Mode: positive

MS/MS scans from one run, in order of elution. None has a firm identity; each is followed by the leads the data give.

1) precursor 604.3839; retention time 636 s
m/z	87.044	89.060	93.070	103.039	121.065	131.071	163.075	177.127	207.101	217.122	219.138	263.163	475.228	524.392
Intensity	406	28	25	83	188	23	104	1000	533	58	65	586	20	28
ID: By mass alone: 121.065 C8H9O+, 103.039 C4H7O3+, 87.044 C4H7O2+.

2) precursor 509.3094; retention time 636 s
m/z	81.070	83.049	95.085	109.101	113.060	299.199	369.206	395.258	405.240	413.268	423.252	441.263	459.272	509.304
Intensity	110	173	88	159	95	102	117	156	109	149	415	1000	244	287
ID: By mass alone: 113.060 C6H9O2+, 109.101 C8H13+, 95.085 C7H11+, 83.049 C5H7O+, 81.070 C6H9+.

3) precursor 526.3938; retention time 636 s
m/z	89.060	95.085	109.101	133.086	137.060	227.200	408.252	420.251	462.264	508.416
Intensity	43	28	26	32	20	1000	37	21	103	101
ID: Unassigned.

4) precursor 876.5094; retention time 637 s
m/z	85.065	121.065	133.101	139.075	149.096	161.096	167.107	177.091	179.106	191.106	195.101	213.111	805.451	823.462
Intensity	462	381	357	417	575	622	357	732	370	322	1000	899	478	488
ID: By mass alone: 167.107 C10H15O2+, 149.096 C10H13O+, 139.075 C8H11O2+, 121.065 C8H9O+, 85.065 C5H9O+.

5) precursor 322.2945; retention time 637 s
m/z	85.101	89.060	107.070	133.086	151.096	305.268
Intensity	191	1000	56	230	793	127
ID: By mass alone: 151.096 C6H15O4+, 107.070 C4H11O3+, 89.060 C4H9O2+, 85.101 C6H13+. Possible markers: 89.060 (polyethylene glycol unit).

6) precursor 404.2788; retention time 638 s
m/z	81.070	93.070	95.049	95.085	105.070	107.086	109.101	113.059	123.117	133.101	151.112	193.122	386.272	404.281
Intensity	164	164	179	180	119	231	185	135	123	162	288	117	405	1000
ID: By mass alone: 151.112 C10H15O+, 123.117 C9H15+, 113.059 C6H9O2+, 109.101 C8H13+, 107.086 C8H11+, 105.070 C8H9+, 95.085 C7H11+, 95.049 C6H7O+, 93.070 C7H9+, 81.070 C6H9+.

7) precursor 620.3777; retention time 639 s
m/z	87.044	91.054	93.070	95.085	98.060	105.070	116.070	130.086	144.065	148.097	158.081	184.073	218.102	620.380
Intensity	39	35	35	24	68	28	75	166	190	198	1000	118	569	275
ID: By mass alone: 158.081 C7H12NO3+, 148.097 C6H14NO3+, 144.065 C6H10NO3+, 130.086 C6H12NO2+, 116.070 C5H10NO2+, 98.060 C5H8NO+.

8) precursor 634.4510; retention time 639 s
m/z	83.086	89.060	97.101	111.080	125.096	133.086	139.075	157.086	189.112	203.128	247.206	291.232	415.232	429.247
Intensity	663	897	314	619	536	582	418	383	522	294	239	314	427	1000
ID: By mass alone: 157.086 C8H13O3+, 125.096 C8H13O+, 111.080 C7H11O+, 97.101 C7H13+, 89.060 C4H9O2+, 83.086 C6H11+. Possible markers: 89.060 (polyethylene glycol unit).

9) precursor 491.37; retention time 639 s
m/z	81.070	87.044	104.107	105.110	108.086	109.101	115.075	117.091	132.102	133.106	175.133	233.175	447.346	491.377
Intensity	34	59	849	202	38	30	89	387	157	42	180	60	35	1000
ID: By mass alone: 132.102 C6H14NO2+, 117.091 C6H13O2+, 115.075 C6H11O2+, 104.107 C5H14NO+, 87.044 C4H7O2+. Possible markers: 104.107 (choline).

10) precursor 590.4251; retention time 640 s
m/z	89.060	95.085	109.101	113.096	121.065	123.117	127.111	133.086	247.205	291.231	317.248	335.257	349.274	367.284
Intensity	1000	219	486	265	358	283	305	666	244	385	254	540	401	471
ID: By mass alone: 127.111 C8H15O+, 123.117 C9H15+, 121.065 C8H9O+, 113.096 C7H13O+, 109.101 C8H13+, 95.085 C7H11+, 89.060 C4H9O2+. Possible markers: 89.060 (polyethylene glycol unit).

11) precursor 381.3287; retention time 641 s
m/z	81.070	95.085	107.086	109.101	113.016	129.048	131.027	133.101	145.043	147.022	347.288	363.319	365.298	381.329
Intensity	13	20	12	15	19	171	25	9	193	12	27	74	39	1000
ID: By mass alone: 109.101 C8H13+, 107.086 C8H11+, 95.085 C7H11+, 81.070 C6H9+.

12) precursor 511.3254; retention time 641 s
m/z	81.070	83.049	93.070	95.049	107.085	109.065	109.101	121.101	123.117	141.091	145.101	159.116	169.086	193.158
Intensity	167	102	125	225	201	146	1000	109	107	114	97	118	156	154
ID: By mass alone: 169.086 C9H13O3+, 159.116 C12H15+, 141.091 C8H13O2+, 123.117 C9H15+, 109.101 C8H13+, 109.065 C7H9O+, 107.085 C8H11+, 95.049 C6H7O+, 93.070 C7H9+, 83.049 C5H7O+, 81.070 C6H9+.

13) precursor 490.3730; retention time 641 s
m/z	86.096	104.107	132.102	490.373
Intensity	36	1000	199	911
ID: By mass alone: 132.102 C6H14NO2+, 104.107 C5H14NO+. Possible markers: 104.107 (choline).

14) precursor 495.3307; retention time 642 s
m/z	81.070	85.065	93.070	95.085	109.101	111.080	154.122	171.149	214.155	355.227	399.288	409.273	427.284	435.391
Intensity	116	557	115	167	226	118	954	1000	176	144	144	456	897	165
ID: By mass alone: 171.149 C9H19N2O+, 154.122 C9H16NO+, 111.080 C7H11O+, 109.101 C8H13+, 95.085 C7H11+, 93.070 C7H9+, 85.065 C5H9O+, 81.070 C6H9+.

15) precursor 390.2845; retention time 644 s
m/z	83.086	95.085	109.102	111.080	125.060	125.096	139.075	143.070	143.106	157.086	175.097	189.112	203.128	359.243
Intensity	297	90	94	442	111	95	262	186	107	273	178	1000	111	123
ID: By mass alone: 157.086 C8H13O3+, 143.106 C8H15O2+, 143.070 C7H11O3+, 139.075 C8H11O2+, 125.096 C8H13O+, 125.060 C7H9O2+, 111.080 C7H11O+, 95.085 C7H11+, 83.086 C6H11+.

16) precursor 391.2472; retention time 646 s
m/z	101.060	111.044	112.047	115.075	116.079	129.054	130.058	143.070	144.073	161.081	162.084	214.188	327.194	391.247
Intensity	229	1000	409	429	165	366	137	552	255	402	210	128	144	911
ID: By mass alone: 161.081 C7H13O4+, 143.070 C7H11O3+, 129.054 C6H9O3+, 115.075 C6H11O2+, 111.044 C6H7O2+, 101.060 C5H9O2+.

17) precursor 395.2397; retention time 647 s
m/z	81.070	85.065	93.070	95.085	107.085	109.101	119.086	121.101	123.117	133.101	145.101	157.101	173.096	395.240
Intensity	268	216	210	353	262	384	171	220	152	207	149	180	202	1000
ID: By mass alone: 157.101 C12H13+, 123.117 C9H15+, 119.086 C9H11+, 109.101 C8H13+, 107.085 C8H11+, 95.085 C7H11+, 93.070 C7H9+, 85.065 C5H9O+, 81.070 C6H9+.

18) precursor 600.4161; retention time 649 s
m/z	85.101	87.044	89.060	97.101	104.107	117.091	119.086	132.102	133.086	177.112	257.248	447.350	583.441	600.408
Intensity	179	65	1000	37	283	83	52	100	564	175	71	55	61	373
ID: By mass alone: 132.102 C6H14NO2+, 119.086 C9H11+, 117.091 C6H13O2+, 104.107 C5H14NO+, 89.060 C4H9O2+, 87.044 C4H7O2+, 85.101 C6H13+. Possible markers: 104.107 (choline), 89.060 (polyethylene glycol unit).

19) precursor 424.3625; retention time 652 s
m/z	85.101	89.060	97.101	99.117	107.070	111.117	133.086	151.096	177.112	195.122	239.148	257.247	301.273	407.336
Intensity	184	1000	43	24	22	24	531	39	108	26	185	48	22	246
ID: By mass alone: 89.060 C4H9O2+, 85.101 C6H13+. Possible markers: 89.060 (polyethylene glycol unit).

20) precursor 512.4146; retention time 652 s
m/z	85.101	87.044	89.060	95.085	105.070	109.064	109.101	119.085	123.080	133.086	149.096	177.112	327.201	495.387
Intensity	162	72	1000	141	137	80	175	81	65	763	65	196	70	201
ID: By mass alone: 149.096 C10H13O+, 123.080 C8H11O+, 119.085 C9H11+, 109.101 C8H13+, 109.064 C7H9O+, 105.070 C8H9+, 95.085 C7H11+, 89.060 C4H9O2+, 87.044 C4H7O2+, 85.101 C6H13+. Possible markers: 89.060 (polyethylene glycol unit).

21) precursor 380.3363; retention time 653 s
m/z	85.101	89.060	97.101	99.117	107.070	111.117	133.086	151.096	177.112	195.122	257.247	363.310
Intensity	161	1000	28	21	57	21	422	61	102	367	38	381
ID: By mass alone: 151.096 C6H15O4+, 107.070 C4H11O3+, 89.060 C4H9O2+, 85.101 C6H13+. Possible markers: 89.060 (polyethylene glycol unit).

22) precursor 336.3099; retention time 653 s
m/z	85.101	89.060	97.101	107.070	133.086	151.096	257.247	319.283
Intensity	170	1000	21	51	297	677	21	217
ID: By mass alone: 151.096 C6H15O4+, 107.070 C4H11O3+, 89.060 C4H9O2+, 85.101 C6H13+. Possible markers: 89.060 (polyethylene glycol unit).

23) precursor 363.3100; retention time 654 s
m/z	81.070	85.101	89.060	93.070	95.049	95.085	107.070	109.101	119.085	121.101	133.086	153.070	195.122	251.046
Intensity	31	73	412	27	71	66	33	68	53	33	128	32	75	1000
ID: By mass alone: 119.085 C9H11+, 109.101 C8H13+, 95.085 C7H11+, 95.049 C6H7O+, 89.060 C4H9O2+, 85.101 C6H13+. Possible markers: 89.060 (polyethylene glycol unit).

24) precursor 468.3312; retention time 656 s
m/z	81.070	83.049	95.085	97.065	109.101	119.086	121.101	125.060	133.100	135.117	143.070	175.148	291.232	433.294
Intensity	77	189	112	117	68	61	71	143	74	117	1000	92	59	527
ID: By mass alone: 143.070 C7H11O3+, 135.117 C10H15+, 125.060 C7H9O2+, 119.086 C9H11+, 109.101 C8H13+, 97.065 C6H9O+, 95.085 C7H11+, 83.049 C5H7O+, 81.070 C6H9+.

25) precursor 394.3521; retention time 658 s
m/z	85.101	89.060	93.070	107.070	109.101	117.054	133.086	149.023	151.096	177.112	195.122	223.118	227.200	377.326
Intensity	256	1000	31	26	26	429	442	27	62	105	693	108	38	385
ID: By mass alone: 151.096 C6H15O4+, 117.054 C5H9O3+, 89.060 C4H9O2+, 85.101 C6H13+. Possible markers: 89.060 (polyethylene glycol unit).

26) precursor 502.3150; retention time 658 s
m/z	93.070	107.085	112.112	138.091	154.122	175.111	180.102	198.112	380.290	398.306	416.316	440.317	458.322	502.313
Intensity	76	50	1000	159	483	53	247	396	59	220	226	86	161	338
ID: By mass alone: 154.122 C9H16NO+, 138.091 C8H12NO+, 112.112 C7H14N+, 93.070 C7H9+.

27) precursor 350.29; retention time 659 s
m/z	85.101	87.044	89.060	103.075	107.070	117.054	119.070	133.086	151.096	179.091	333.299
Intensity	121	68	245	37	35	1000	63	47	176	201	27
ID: By mass alone: 151.096 C6H15O4+, 119.070 C5H11O3+, 117.054 C5H9O3+, 89.060 C4H9O2+, 87.044 C4H7O2+, 85.101 C6H13+. Possible markers: 89.060 (polyethylene glycol unit).

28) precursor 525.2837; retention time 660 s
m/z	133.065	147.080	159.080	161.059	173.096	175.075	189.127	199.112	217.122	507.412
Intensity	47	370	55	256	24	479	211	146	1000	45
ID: Unassigned.

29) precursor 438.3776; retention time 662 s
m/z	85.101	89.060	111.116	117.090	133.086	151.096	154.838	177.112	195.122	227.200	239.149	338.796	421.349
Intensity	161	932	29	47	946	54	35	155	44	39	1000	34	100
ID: By mass alone: 151.096 C6H15O4+, 89.060 C4H9O2+, 85.101 C6H13+. Possible markers: 89.060 (polyethylene glycol unit).
